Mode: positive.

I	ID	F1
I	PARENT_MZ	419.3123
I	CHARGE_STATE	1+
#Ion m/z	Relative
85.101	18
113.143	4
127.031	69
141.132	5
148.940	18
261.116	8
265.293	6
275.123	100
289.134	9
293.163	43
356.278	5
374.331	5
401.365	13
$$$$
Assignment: Tentative composition C26H43O4+. A better scan would help confirm this. Much of the strong signal is not assigned to this ion. Eluted at 38.7 min.

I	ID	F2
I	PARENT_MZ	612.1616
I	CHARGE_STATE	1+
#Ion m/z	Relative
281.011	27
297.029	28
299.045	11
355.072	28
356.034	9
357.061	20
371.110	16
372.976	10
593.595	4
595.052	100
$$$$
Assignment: Likely siloxane background ion. A better scan would help confirm this. Confidence 0.93. Eluted at 38.9 min.

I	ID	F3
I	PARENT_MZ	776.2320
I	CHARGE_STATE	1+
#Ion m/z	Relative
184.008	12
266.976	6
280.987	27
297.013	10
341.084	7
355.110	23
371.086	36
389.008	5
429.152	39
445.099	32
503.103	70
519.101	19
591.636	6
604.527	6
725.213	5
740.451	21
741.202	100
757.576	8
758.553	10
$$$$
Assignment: Likely siloxane background ion. A better scan would help confirm this. Confidence 0.82. Eluted at 38.9 min.

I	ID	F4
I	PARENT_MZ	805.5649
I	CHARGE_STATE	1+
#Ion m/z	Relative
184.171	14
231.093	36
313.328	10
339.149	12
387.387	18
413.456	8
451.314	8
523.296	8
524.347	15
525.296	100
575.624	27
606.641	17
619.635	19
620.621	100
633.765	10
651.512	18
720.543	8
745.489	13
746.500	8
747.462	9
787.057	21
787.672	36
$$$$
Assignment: Tentative composition C42H82N2O10P+. A better scan would help confirm this. Eluted at 38.3 min.

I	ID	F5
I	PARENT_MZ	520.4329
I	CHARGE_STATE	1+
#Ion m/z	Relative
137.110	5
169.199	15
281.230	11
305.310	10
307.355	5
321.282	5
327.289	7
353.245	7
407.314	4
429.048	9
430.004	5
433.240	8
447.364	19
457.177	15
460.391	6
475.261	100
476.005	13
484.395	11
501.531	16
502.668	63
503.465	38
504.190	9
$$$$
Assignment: Tentative composition C32H58NO4+. A better scan would help confirm this. Much of the strong signal is not assigned to this ion. Eluted at 39.1 min.

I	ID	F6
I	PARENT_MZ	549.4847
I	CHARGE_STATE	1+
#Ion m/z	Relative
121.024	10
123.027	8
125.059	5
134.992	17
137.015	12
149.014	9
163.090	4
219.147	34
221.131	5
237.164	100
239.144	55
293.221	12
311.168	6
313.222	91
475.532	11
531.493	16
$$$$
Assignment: Ion formula C35H65O4+; adduct and structure open. A better scan would help confirm this. Eluted at 38.5 min.

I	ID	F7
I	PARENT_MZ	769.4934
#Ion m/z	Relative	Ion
194.919	37
575.531	35
597.518	100	C38H70NaO3+
615.525	6
$$$$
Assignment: C40H75NaO10P+; most likely C40H75O10P as [M+Na]+. No structure assigned. Likely class: Glycerophospholipids. A better scan would help confirm this. Confidence 0.91. Eluted at 38.3 min.

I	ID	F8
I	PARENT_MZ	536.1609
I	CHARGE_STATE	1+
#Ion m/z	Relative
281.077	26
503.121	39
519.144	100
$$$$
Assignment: Likely siloxane background ion. A better scan would help confirm this. Confidence 0.93. Eluted at 38.7 min.

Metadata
Organism or sample type: Mus musculus
Acquired on: LTQ Orbitrap Velos Pro
Method: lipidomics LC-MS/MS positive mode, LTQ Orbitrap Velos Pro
Time: 7 days
Material: lung
Treatment: mock inoculation (PBS)
Project: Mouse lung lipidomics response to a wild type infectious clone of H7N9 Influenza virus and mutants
